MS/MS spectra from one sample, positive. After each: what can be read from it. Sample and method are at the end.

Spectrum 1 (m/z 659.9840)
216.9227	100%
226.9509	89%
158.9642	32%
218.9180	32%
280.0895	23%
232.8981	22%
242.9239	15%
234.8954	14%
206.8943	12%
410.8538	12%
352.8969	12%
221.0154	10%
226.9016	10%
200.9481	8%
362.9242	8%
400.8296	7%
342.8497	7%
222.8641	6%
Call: Likely inorganic or metal-containing ion. A better scan would help confirm this. Retention 0.2 min.

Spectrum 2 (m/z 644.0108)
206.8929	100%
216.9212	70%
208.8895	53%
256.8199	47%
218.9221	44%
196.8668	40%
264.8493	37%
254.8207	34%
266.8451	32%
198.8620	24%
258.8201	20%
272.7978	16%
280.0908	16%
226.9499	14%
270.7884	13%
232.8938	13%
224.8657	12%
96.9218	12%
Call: Likely inorganic or metal-containing ion. Retention 0.2 min.

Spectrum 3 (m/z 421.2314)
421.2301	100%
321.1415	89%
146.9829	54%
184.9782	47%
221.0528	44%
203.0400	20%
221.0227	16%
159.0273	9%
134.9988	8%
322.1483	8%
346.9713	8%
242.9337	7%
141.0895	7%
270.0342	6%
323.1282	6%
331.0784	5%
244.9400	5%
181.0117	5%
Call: [M+Na]+ of C18H39O7P; best candidate, uncertain: Tri(butoxyethyl)phosphate, CCCCOCCOP(=O)(OCCOCCCC)OCCOCCCC. Likely class: Organic phosphoric acids and derivatives. Retention 0.4 min.
Annotated peaks: 141.0895 C8H13O2+ | 221.0528 C6H15NaO5P+ | 321.1415 C12H27NaO6P+ | 421.2301 C18H39NaO7P+ precursor
Chance of each structure for C18H39O7P [M+Na]+: 0.65 Tri(butoxyethyl)phosphate, CCCCOCCOP(=O)(OCCOCCCC)OCCOCCCC | 0.35 other

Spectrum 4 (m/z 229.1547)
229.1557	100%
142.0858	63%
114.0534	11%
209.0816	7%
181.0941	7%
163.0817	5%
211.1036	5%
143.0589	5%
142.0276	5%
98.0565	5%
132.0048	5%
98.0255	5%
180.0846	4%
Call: [M]+ of C11H21N2O3; best candidate, uncertain: Tmap, CC(C(=O)N1CCCC1C(=O)[O-])[N+](C)(C)C. A better scan would help confirm this. Retention 0.4 min.
Annotated peaks: 114.0534 C5H8NO2+ | 142.0858 C7H12NO2+ | 229.1557 C11H21N2O3+ precursor
Chance of each structure for C11H20N2O3 [M]+: 0.63 Tmap, CC(C(=O)N1CCCC1C(=O)[O-])[N+](C)(C)C | 0.37 other

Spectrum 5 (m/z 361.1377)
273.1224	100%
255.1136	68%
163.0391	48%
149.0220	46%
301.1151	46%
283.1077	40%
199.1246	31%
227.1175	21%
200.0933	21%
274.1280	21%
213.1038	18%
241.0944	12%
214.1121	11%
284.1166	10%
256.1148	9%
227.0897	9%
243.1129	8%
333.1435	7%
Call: Ion C18H21N2O6+, likely [M+H]+ of C18H20N2O6; structure open. Retention 3.1 min.
Annotated peaks: 149.0220 C8H5O3+ | 163.0391 C9H7O3+ | 227.0897 C11H15O5+ | 227.1175 C14H15N2O+ | 243.1129 C14H15N2O2+ | 255.1136 C15H15N2O2+ | 273.1224 C15H17N2O3+ | 283.1077 C16H15N2O3+ | 301.1151 C16H17N2O4+ | 333.1435 C17H21N2O5+

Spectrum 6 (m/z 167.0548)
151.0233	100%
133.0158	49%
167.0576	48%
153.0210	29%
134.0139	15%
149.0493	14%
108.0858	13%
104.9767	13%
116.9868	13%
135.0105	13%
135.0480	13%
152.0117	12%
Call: Best ion formula, uncertain: C5H11O6+. A better scan would help confirm this. Much of the strong signal is not assigned to this ion. Retention 3.1 min.

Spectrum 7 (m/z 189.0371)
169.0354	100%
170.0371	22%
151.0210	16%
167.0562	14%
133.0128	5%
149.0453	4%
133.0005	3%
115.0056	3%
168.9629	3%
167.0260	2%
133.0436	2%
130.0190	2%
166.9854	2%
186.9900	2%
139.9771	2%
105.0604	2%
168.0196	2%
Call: Best ion formula, uncertain: C5H10NaO6+. This ion alone may not settle the call. Much of the strong signal is not assigned to this ion. Retention 3.2 min.

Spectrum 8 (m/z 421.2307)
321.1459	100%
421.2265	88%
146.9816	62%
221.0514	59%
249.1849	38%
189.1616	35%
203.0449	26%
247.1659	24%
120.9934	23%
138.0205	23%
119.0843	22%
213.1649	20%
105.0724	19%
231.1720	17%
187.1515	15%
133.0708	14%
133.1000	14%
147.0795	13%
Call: Formula: undetermined. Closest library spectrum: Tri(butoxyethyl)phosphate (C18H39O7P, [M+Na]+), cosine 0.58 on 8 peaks; too weak to name it. Retention 3.3 min.

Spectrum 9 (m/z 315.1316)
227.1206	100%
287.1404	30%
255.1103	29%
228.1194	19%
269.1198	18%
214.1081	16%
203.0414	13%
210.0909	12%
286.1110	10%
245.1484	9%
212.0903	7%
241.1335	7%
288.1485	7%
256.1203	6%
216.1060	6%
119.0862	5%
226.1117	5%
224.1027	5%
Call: Best ion formula, uncertain: C17H19N2O4+. A better scan would help confirm this. Much of the strong signal is not assigned to this ion. Retention 3.8 min.

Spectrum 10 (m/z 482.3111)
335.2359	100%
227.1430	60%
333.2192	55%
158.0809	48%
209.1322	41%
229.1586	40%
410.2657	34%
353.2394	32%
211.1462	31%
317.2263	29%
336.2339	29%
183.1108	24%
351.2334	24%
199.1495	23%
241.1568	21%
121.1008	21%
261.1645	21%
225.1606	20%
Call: Best ion formula, uncertain: C26H44NO7+. This ion alone may not settle the call. Retention 4.1 min.
Annotated peaks: 121.1008 C9H13+ | 158.0809 C7H12NO3+ | 209.1322 C16H17+ | 211.1462 C16H19+ | 227.1430 C16H19O+ | 229.1586 C16H21O+ | 241.1568 C17H21O+ | 261.1645 C20H21+ | 317.2263 C24H29+ | 333.2192 C24H29O+ | 335.2359 C24H31O+ | 336.2339 C23H30NO+ | 351.2334 C24H31O2+ | 410.2657 C26H36NO3+

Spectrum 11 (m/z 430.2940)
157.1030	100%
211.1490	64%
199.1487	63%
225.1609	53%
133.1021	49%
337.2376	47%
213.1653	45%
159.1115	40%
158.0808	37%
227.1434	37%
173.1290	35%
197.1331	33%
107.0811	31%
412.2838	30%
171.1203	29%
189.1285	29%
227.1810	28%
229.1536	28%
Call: Ion formula C26H40NO4+; adduct and structure open. Retention 4.1 min.

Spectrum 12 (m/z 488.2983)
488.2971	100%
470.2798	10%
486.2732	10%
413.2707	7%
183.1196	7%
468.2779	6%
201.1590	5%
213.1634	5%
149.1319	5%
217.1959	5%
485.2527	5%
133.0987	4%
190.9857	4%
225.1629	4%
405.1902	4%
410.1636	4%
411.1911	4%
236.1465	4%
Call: Ion formula C26H43NNaO6+; adduct and structure open. A better scan would help confirm this. Retention 4.2 min.

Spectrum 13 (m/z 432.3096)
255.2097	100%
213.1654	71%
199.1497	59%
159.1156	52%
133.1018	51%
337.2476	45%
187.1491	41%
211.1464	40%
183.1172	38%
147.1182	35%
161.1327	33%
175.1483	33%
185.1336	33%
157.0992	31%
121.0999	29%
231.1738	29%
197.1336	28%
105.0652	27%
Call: Ion formula C26H42NO4+; adduct and structure open. Retention 4.2 min.

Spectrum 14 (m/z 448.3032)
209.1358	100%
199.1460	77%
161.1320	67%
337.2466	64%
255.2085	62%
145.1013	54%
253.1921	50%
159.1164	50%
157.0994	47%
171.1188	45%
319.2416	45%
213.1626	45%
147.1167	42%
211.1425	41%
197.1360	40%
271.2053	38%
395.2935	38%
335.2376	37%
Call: Ion formula C26H42NO5+; adduct and structure open. Likely class: Steroids and steroid derivatives. Retention 4.2 min.
Annotated peaks: 145.1013 C11H13+ | 147.1167 C11H15+ | 157.0994 C12H13+ | 159.1164 C12H15+ | 161.1320 C12H17+ | 199.1460 C15H19+ | 213.1626 C16H21+ | 255.2085 C19H27+ | 271.2053 C19H27O+ | 319.2416 C24H31+ | 335.2376 C24H31O+

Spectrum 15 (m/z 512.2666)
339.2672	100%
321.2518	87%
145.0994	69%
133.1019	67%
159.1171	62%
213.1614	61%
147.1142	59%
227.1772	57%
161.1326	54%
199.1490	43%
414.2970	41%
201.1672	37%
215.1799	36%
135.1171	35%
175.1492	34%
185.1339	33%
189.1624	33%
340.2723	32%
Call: Best ion formula, uncertain: C26H42NO7S+. Likely class: Steroids and steroid derivatives. Retention 4.3 min.
Annotated peaks: 133.1019 C10H13+ | 135.1171 C10H15+ | 145.0994 C11H13+ | 159.1171 C12H15+ | 161.1326 C12H17+ | 185.1339 C11H21S+ | 189.1624 C14H21+ | 199.1490 C15H19+ | 201.1672 C12H25S+ | 213.1614 C16H21+ | 215.1799 C16H23+ | 227.1772 C17H23+ | 339.2672 C24H35O+ | 414.2970 C26H40NO3+
Chance of each structure for C26H41NO7S [M+H]+: 0.13 CC(CCC(=O)NCC(=O)O)C1CCC2C3CC=C4CC(OS(=O)(=O)O)CCC4(C)C3CCC12C | 0.87 other

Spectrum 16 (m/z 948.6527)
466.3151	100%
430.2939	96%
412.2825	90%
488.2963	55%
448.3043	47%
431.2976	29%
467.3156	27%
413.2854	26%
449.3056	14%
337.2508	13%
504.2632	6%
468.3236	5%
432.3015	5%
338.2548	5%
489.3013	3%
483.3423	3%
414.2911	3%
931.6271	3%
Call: Best ion formula, uncertain: C52H90N3O12+. This ion alone may not settle the call. Retention 4.6 min.
Annotated peaks: 337.2508 C24H33O+ | 430.2939 C26H40NO4+ | 448.3043 C26H42NO5+ | 466.3151 C26H44NO6+

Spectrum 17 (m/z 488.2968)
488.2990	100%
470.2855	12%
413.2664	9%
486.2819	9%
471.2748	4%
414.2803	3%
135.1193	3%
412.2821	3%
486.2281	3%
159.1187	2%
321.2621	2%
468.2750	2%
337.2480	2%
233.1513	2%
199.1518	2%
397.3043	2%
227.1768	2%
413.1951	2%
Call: Likely glycocholic acid, CC(CCC(=O)NCC(=O)O)C1CCC2C3C(O)CC4CC(O)CCC4(C)C3CC(O)C12C or a close isomer (C26H43NO6, [M+Na]+). Retention 4.6 min.

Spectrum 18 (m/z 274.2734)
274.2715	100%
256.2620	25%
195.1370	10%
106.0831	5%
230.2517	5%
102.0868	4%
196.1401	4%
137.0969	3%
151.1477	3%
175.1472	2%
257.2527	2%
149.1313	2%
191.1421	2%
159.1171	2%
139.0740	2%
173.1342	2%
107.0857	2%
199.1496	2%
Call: Best ion formula, uncertain: C16H36NO2+. Retention 4.8 min.

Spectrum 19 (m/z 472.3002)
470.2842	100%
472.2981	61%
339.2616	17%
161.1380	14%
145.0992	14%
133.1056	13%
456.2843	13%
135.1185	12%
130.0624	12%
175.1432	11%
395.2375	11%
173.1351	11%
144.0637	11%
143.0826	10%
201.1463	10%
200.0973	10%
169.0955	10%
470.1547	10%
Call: Ion formula C26H43NNaO5+; adduct and structure open. A better scan would help confirm this. Retention 4.8 min.

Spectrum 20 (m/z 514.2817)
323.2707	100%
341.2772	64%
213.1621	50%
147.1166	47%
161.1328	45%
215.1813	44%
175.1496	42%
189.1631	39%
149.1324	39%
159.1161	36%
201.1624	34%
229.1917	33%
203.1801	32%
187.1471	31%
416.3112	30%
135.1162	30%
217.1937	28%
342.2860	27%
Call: Best ion formula, uncertain: C26H44NO7S+. A better scan would help confirm this. Retention 4.9 min.
Annotated peaks: 135.1162 C10H15+ | 147.1166 C11H15+ | 149.1324 C11H17+ | 159.1161 C12H15+ | 161.1328 C12H17+ | 175.1496 C10H23S+ | 187.1471 C14H19+ | 189.1631 C14H21+ | 201.1624 C15H21+ | 203.1801 C15H23+ | 213.1621 C16H21+ | 215.1813 C13H27S+ | 217.1937 C16H25+ | 323.2707 C24H35+
Chance of each structure for C26H43NO7S [M+H]+: 0.11 7-oxo-taurodeoxycholate, CC(CCC(=O)NCCS(=O)(=O)O)C1CCC2C3C(=O)CC4CC(O)CCC4(C)C3CC(O)C12C | 0.04 CC(CCC(=O)NCCS(=O)(=O)O)C1CCC2C3C(O)CC4CC(=O)CCC4(C)C3CC(O)C12C | 0.85 other

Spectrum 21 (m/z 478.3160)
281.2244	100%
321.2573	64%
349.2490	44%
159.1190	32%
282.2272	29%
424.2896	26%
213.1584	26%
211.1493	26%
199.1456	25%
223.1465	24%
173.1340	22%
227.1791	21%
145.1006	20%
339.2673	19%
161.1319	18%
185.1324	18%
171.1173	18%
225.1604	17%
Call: Best ion formula, uncertain: C27H44NO6+. Retention 4.9 min.
Annotated peaks: 145.1006 C11H13+ | 161.1319 C12H17+ | 171.1173 C13H15+ | 185.1324 C14H17+ | 223.1465 C17H19+ | 227.1791 C17H23+ | 281.2244 C21H29+ | 321.2573 C24H33+ | 339.2673 C24H35O+ | 349.2490 C25H33O+
Chance of each structure for C27H40O6 [M+NH4]+: 0.09 CC(=O)OC1CCC2(C)C(=CCC3C2CCC2(C)C3CC(OC(C)=O)C2C(C)OC(C)=O)C1 | 0.05 CCC(C)(C)C(=O)OC1CC(C)C=C2C=CC(C)C(CCC3CC(OC(C)=O)CC(=O)O3)C21 | 0.04 CC(=O)OCC(OC(C)=O)C1CCC2C3CC=C4CC(OC(C)=O)CCC4(C)C3CCC12C | 0.82 other

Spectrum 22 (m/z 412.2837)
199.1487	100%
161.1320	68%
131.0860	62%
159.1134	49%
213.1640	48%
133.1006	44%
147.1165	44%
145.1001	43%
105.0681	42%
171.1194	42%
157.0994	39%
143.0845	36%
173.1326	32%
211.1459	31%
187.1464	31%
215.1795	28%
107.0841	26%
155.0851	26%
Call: Ion C26H38NO3+, likely [M+H-2H2O]+ of C26H41NO5; structure open. Likely class: Steroids and steroid derivatives. Retention 5.0 min.
Annotated peaks: 107.0841 C8H11+ | 131.0860 C10H11+ | 133.1006 C10H13+ | 143.0845 C11H11+ | 145.1001 C11H13+ | 147.1165 C11H15+ | 155.0851 C12H11+ | 157.0994 C12H13+ | 161.1320 C12H17+ | 173.1326 C13H17+ | 187.1464 C14H19+ | 199.1487 C15H19+ | 211.1459 C16H19+ | 213.1640 C16H21+ | 215.1795 C16H23+

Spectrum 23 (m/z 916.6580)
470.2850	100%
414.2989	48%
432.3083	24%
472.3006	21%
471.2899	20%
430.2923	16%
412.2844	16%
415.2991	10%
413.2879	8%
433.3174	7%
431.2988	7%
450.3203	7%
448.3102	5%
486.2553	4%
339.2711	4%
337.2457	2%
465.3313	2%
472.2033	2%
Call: [2M+NH4]+ of C26H43NO5; best candidate, uncertain: glycodeoxycholic acid, CC(CCC(=O)NCC(=O)O)C1CCC2C3CCC4CC(O)CCC4(C)C3CC(O)C12C. This ion alone may not settle the call. Retention 5.1 min.
Annotated peaks: 412.2844 C26H38NO3+ | 413.2879 C23H41O6+ | 414.2989 C26H40NO3+ | 415.2991 C30H39O+ | 431.2988 C23H43O7+ | 450.3203 C26H44NO5+

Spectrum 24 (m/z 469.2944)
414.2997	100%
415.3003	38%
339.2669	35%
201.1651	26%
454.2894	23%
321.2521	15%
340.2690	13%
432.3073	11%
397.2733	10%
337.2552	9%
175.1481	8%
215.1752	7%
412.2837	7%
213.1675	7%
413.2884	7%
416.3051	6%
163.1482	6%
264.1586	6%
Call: Best ion formula, uncertain: C27H42NaO5+. This ion alone may not settle the call. Much of the strong signal is not assigned to this ion. Retention 5.1 min.

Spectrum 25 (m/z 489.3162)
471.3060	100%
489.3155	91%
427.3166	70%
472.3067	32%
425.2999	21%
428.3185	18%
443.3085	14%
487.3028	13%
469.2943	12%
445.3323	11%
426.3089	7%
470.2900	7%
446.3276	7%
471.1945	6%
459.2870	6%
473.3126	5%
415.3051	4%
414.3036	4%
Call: Ion C27H46NaO6+, likely [M+Na]+ of C27H46O6; structure open. Likely class: Steroids and steroid derivatives. Retention 5.2 min.
Annotated peaks: 425.2999 C26H42NaO3+ | 427.3166 C26H44NaO3+ | 443.3085 C26H44NaO4+ | 471.3060 C27H44NaO5+ | 489.3155 C27H46NaO6+ precursor
Chance of each structure for C27H46O6 [M+Na]+: 0.07 CC(CCC(O)C(C)C(=O)O)C1CCC2C3C(O)CC4CC(O)CCC4(C)C3CC(O)C12C | 0.05 CC(CCCC(C)(O)C(=O)O)C1CCC2C3C(O)CC4CC(O)CCC4(C)C3CC(O)C12C | 0.88 other

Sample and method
Source given for the study: animalia
MS platform: maXis
Preparation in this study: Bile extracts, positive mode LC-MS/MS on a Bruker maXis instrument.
Sample: method: positive mode LC-MS/MS, maXis; material: bile
Dataset: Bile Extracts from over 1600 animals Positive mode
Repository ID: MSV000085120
